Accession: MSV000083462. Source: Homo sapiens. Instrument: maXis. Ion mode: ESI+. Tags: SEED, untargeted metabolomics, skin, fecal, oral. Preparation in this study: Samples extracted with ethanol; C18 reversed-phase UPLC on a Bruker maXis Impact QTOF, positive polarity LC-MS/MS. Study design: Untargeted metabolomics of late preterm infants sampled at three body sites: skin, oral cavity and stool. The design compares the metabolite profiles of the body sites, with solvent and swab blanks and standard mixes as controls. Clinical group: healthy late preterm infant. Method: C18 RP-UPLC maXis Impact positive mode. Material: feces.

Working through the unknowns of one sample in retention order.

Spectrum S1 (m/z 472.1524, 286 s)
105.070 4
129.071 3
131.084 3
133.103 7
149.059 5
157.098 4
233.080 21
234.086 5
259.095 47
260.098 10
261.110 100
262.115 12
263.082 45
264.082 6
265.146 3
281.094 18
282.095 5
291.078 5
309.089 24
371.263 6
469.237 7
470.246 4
Best ion formula, uncertain: C26H22N3O6+. This scan alone may not settle the call.

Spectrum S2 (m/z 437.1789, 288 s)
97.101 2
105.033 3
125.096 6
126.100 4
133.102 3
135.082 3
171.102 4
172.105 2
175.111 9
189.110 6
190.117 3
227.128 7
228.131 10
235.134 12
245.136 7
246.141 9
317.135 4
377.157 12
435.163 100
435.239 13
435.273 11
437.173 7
Ion C20H30NaO9+, likely [M+Na]+ of C20H30O9; structure open.

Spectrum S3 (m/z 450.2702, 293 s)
97.102 10 C7H13+
107.086 5 C8H11+
109.102 3
125.096 35 C8H13O+
135.080 4
143.106 5
149.058 4
153.092 5 C9H13O2+
171.102 27 C9H15O3+
189.112 32 C9H17O4+
190.114 4
227.128 100 C12H19O4+
228.130 10
245.139 56 C12H21O5+
246.142 7
285.066 3
397.226 18 C21H33O7+ loss of 2 H2O + NH3
398.228 4
415.234 26 C21H35O8+ loss of H2O + NH3
416.240 5
447.245 6
447.273 7
Best ion formula, uncertain: C21H40NO9+.

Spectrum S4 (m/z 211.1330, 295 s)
77.040 8 C6H5+ loss of C6H14O3
79.055 5 C6H7+ loss of C6H12O3
81.071 4
83.048 2
91.053 4
95.050 15 C6H7O+ loss of C6H12O2
105.034 100 C7H5O+ loss of C5H14O2
105.071 2
106.037 6
133.102 2
149.060 52 C9H9O2+ loss of C3H10O
150.063 4
Ion C12H19O3+, likely [M+H]+ of C12H18O3; structure open.

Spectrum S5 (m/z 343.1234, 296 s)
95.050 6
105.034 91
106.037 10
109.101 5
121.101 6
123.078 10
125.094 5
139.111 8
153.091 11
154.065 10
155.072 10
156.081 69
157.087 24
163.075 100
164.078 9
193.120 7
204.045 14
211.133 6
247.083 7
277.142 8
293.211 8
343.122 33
Fragments with one fitting formula: 157.087 C8H13O3+, 95.050 C6H7O+.

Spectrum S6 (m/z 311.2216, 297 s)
91.054 7 C7H7+
93.071 11 C7H9+
95.048 6
95.086 13 C7H11+
105.033 51 C7H5O+
105.072 6 C8H9+
107.083 7
109.101 6 C8H13+
119.085 12 C9H11+ loss of C9H20O4
121.102 6 C9H13+ loss of C9H18O4
123.080 7
133.103 9 C10H13+ loss of C8H18O4
135.117 6 C10H15+ loss of C8H16O4
139.111 9
145.102 7 C11H13+ loss of C7H18O4
149.059 100 C9H9O2+ loss of C9H22O2
151.111 7
165.091 6 C10H13O2+ loss of C8H18O2
215.021 10
235.086 16
275.201 6 C18H27O2+ loss of 2 H2O
293.211 13 C18H29O3+ loss of H2O
Ion C18H31O4+, likely [M+H]+ of C18H30O4; structure open.

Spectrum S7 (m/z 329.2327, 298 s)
81.070 3
91.054 4
93.071 4 C7H9+
97.100 4
105.034 24 C7H5O+
107.086 4
109.102 5 C8H13+
121.101 4
133.101 3
139.113 9 C9H15O+ loss of C9H18O4
147.116 5 C11H15+ loss of C7H18O5
149.060 100 C9H9O2+ loss of C9H24O3
150.062 4
151.112 3
155.106 5 C9H15O2+ loss of C9H18O3
157.102 3
157.123 10 C9H17O2+ loss of C9H16O3
173.118 4
193.122 6
211.133 6 C12H19O3+ loss of C6H14O2
275.204 3
293.213 9 C18H29O3+ loss of 2 H2O
Tentatively the lipid FA 18:2;O3 (C18H32O5, [M+H]+).

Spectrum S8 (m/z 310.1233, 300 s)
71.013 10
100.022 12 C4H6NS+
116.016 32 C4H6NOS+ loss of C8H19O3P
118.032 21 C4H8NOS+ loss of C8H17O3P
119.034 2
166.956 100 C3H4O4PS+ loss of C9H21N
167.958 4
168.953 3
184.967 8
205.123 2
Best ion formula, uncertain: C12H25NO4PS+.
Candidates for C12H24NO4PS [M+H]+, with the chance of each: CCCCOP(=O)(OCCCC)SC=CC(=O)NC (in silico) 0.13; none of these 0.87

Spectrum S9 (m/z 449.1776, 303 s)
95.086 1
105.035 1 C7H5O+
119.085 1
125.096 2 C8H13O+
135.081 1 C9H11O+
139.110 3 C7H16NaO+
149.059 2 C9H9O2+
151.071 2
189.110 1
203.126 1
215.026 1
227.128 3
233.080 2 C11H14NaO4+
241.141 2 C11H22NaO4+
245.140 2 C12H21O5+
259.152 2 C11H24NaO5+ loss of C10H6O4
333.095 27 C15H18NaO7+ loss of C6H12O2
334.097 4
387.208 1
447.231 2
447.272 4
449.178 100 C21H30NaO9+ precursor
Best ion formula, uncertain: C21H30NaO9+. This scan alone may not settle the call.

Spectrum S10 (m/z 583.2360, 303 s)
117.069 5 C9H9+
143.085 23
159.117 4 C12H15+
183.115 6
201.127 35
202.131 5
219.137 4 C12H20NaO2+
261.148 7
267.157 11 C13H24NaO4+
283.131 8 C16H20NaO3+
337.102 5
343.154 17 C18H24NaO5+
387.207 5
403.172 25 C20H28NaO7+ loss of C6H12O6
404.179 6
463.194 43 C22H32NaO9+ loss of C4H8O4
464.194 9
523.215 75 C24H36NaO11+ loss of C2H4O2
524.215 15
580.355 5
581.365 12
583.236 100 C26H40NaO13+ precursor
Ion C26H40NaO13+, likely [M+Na]+ of C26H40O13; structure open.

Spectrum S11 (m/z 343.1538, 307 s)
79.054 3
91.055 3
95.049 5 C6H7O+
105.033 97 C7H5O+
106.036 7
109.101 3
121.029 8 C7H5O2+
127.076 3
127.110 4
133.101 3
149.060 27 C9H9O2+ loss of C11H14O3
150.063 5
153.090 4
155.110 4
159.117 3
163.075 100 C10H11O2+ loss of C10H12O3
163.111 4
164.080 9
179.001 3
197.012 4
209.136 5
215.023 7
Likely Di(propylene glycol) dibenzoate, CC(COCC(C)OC(=O)c1ccccc1)OC(=O)c1ccccc1 or a close isomer (C20H22O5, [M+H]+). Class: Benzene and substituted derivatives.
Candidates for C20H22O5 [M+H]+, with the chance of each: Di(propylene glycol) dibenzoate, CC(COCC(C)OC(=O)c1ccccc1)OC(=O)c1ccccc1 0.45; 2-(2-benzoyloxypropoxy)propyl benzoate, CC(COC(=O)c1ccccc1)OCC(C)OC(=O)c1ccccc1 0.04; 3-(3-benzoyloxypropoxy)propyl benzoate, O=C(OCCCOCCCOC(=O)c1ccccc1)c1ccccc1 0.04; 3-(2-benzoyloxypropoxy)propyl benzoate, CC(COCCCOC(=O)c1ccccc1)OC(=O)c1ccccc1 0.03; none of these 0.44

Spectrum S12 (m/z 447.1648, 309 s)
89.060 3
105.033 30 C7H5O+
121.101 2
125.097 3
149.024 25 C8H5O3+
149.059 100 C9H9O2+
150.063 12
163.075 15 C10H11O2+
164.079 3
193.049 2
193.085 6 C11H13O3+
212.201 10
227.129 2
229.068 15
241.145 3
247.119 3
327.142 14
429.250 2
445.221 4
445.249 5
447.167 2 C23H27O9+ precursor
Best ion formula, uncertain: C23H27O9+.
Candidates for C23H26O9 [M+H]+, with the chance of each: O=C(OCCOCCOCCOCCOC(=O)c1ccccc1C(=O)O)c1ccccc1 (in silico) 0.13; O=C(OCCOCCOC(=O)c1ccccc1C(=O)OCCOCCO)c1ccccc1 (in silico) 0.06; none of these 0.81

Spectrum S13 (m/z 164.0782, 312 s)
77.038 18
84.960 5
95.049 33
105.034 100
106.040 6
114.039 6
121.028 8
Best ion formula, uncertain: C10H11O2+. The selected precursor is its M+1 isotope peak.

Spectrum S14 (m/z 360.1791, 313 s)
105.033 77 C7H5O+
106.035 4
107.084 4
121.102 5 C9H13+
125.094 5
132.083 3
135.116 3
137.095 3
147.080 3
149.057 8
153.091 4 C9H13O2+
163.075 100 C10H11O2+ loss of C10H15NO3
164.078 11
165.085 3
191.110 3
197.014 4
203.060 5
209.058 5
215.021 6
Tentatively Di(propylene glycol) dibenzoate, CC(COCC(C)OC(=O)c1ccccc1)OC(=O)c1ccccc1 (C20H22O5, [M+NH4]+). Class: Benzene and substituted derivatives.
Candidates for C20H22O5 [M+NH4]+, with the chance of each: Di(propylene glycol) dibenzoate, CC(COCC(C)OC(=O)c1ccccc1)OC(=O)c1ccccc1 0.61; 2-(2-benzoyloxypropoxy)propyl benzoate, CC(COC(=O)c1ccccc1)OCC(C)OC(=O)c1ccccc1 0.14; 2-(1-benzoyloxypropan-2-yloxy)propyl benzoate, CC(COC(=O)c1ccccc1)OC(C)COC(=O)c1ccccc1 0.06; 3-(3-benzoyloxypropoxy)propyl benzoate, O=C(OCCCOCCCOC(=O)c1ccccc1)c1ccccc1 0.04; none of these 0.15

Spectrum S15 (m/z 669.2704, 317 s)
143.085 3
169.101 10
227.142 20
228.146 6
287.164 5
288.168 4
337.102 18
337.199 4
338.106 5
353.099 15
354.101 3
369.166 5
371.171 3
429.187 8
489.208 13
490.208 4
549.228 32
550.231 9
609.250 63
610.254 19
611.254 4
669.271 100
Neutral losses: C2H4O2 to 609.250, C6H12O6 to 489.208.

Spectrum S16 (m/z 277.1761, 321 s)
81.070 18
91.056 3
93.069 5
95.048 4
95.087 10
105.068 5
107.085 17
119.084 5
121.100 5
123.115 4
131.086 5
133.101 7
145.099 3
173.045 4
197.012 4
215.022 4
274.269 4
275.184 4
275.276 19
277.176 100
Fragments with one fitting formula: 131.086 C10H11+, 95.087 C7H11+, 91.056 C7H7+, 81.070 C6H9+. Possible markers: 91.056 (benzyl or tropylium).

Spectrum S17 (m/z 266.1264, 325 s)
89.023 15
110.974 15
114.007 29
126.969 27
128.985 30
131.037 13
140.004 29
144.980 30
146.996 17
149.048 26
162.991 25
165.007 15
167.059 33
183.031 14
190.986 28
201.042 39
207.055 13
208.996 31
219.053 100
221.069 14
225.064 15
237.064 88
Neutral losses: C2H7N to 221.069. Fragments with one fitting formula: 89.023 C3H5O3+.

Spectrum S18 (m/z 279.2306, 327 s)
79.055 5 C6H7+
81.070 20 C6H9+ loss of C10H23NaO2
91.055 13
93.070 13 C7H9+ loss of C9H23NaO2
95.085 25
97.063 7 C4H10NaO+ loss of C12H22O
105.043 8
105.070 9
107.085 12
109.101 14 C8H13+ loss of C8H19NaO2
121.102 15 C9H13+ loss of C7H19NaO2
125.060 6
131.084 6
133.100 11
135.116 11
139.110 6 C7H16NaO+ loss of C9H16O
145.100 8
149.056 6
149.133 6 C11H17+ loss of C5H15NaO2
159.118 6
215.019 6
277.175 100
Best ion formula, uncertain: C16H32NaO2+. May be an in-source fragment.

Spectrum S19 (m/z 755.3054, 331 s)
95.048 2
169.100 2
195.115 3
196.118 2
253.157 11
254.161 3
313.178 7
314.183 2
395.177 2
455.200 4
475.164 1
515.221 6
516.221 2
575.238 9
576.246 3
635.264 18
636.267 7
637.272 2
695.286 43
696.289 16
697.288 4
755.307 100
Neutral losses: C2H4O2 to 695.286, C6H12O6 to 575.238. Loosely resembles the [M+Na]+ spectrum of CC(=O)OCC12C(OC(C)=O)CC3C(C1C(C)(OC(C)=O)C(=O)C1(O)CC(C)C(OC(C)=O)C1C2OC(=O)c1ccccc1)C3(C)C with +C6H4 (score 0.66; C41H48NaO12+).

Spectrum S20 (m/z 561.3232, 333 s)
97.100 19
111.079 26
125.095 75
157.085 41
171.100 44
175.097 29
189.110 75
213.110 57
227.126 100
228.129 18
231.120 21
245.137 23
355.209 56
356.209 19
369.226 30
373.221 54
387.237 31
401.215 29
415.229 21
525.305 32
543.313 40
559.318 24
Neutral losses: H2O to 543.313.

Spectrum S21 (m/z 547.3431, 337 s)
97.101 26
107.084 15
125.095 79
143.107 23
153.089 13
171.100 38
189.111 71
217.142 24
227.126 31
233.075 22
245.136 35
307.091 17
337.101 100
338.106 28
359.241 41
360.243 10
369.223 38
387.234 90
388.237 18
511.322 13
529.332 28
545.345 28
Neutral losses: H2O to 529.332, 2 H2O to 511.322. Fragments with one fitting formula: 97.101 C7H13+.

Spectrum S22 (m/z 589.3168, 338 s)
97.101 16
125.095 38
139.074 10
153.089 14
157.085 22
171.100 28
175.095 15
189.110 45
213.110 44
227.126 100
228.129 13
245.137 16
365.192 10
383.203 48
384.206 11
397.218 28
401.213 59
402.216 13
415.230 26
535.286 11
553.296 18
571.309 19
Neutral losses: 2 H2O to 553.296, 3 H2O to 535.286. Fragments with one fitting formula: 97.101 C7H13+.
